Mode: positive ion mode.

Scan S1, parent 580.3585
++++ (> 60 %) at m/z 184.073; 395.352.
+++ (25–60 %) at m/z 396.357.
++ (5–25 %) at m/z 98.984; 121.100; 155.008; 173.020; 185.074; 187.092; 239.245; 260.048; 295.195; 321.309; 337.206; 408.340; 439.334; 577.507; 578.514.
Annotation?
Ion formula probably C28H55NO9P+. Likely class: Glycerophospholipids. (p = 0.77). RT = 612 s.
Assigned peaks: 439.334 = C26H48O3P+; 395.352 = C25H47O3+; 173.020 = C3H10O6P+; 121.100 = C9H13+; 98.984 = H4O4P+

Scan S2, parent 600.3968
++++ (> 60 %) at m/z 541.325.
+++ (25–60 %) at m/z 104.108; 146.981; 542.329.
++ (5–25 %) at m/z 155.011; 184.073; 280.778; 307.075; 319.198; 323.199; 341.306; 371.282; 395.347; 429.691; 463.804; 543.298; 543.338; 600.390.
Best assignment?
Probably LPC 22:1, C30H60NO7P, as [M+Na]+. (p = 0.76). RT = 620 s.
Assigned peaks: 543.338 = C27H53NaO7P+ (C3H7N lost); 541.325 = C27H51NaO7P+ (C3H9N lost); 395.347 = C23H48NaO3+; 341.306 = C21H41O3+; 146.981 = C2H5NaO4P+; 104.108 = C5H14NO+

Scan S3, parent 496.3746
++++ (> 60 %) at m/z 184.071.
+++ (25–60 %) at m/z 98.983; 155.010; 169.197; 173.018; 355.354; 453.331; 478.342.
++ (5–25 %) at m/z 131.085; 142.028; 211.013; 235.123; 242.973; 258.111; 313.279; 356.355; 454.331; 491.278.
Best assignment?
Ion formula probably C25H55NO6P+. RT = 614 s

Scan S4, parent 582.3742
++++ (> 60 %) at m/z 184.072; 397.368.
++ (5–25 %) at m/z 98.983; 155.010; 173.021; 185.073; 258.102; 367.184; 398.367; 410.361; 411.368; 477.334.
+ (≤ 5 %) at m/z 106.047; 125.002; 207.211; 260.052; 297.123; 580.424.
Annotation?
Probably PS O-22:0, C28H56NO9P, as [M+H]+. (p = 0.76). RT = 647 s.
Assigned peaks: 477.334 = C25H50O6P+; 410.361 = C25H48NO3+; 397.368 = C25H49O3+; 207.211 = C15H27+; 173.021 = C3H10O6P+; 155.010 = C3H8O5P+

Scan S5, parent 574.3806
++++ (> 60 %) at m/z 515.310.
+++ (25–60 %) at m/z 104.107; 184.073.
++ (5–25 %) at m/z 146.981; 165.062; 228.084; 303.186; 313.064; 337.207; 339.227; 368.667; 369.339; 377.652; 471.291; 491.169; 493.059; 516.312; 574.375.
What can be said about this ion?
A weak lead: LPC 20:0, C28H58NO7P, [M+Na]+. (p = 0.59). RT = 615 s.
Assigned peaks: 515.310 = C25H49NaO7P+ (C3H9N lost); 369.339 = C26H43N+•; 339.227 = C16H36O5P+; 146.981 = C2H5NaO4P+; 104.107 = C5H14NO+

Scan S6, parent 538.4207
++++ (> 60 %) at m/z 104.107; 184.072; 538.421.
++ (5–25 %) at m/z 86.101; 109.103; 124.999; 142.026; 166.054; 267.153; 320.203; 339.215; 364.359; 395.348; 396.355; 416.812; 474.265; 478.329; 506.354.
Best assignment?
Probably PC O-20:0, C28H60NO6P, as [M+H]+. (p = 0.73). RT = 619 s.
Assigned peaks: 538.421 = C28H61NO6P+ (precursor); 395.348 = C25H47O3+; 142.026 = C2H9NO4P+; 124.999 = C2H6O4P+; 104.107 = C5H14NO+

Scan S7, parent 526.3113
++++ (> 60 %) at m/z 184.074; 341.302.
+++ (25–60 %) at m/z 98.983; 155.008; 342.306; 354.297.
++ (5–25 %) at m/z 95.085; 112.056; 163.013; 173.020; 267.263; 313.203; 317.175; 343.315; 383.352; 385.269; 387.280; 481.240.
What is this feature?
A weak lead: LPS 18:0, C24H48NO9P, [M+H]+. (p = 0.59). RT = 628 s.
Assigned peaks: 385.269 = C18H42O6P+; 354.297 = C21H40NO3+; 341.302 = C21H41O3+; 173.020 = C3H10O6P+; 98.983 = H4O4P+; 95.085 = C7H11+

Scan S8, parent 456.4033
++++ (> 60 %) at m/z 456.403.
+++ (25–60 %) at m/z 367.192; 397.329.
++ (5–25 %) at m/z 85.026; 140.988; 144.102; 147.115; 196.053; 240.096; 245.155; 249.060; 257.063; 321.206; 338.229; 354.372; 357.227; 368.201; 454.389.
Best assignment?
Ion formula probably C27H54NO4+. Some main peaks are unassigned, so the spectrum may be mixed. RT = 650 s

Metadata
Source: Mus musculus
Mass spectrometer: maXis
Preparation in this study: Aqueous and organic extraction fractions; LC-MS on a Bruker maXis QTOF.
Run details: extract: aqueous
Data set: Mouse dataset
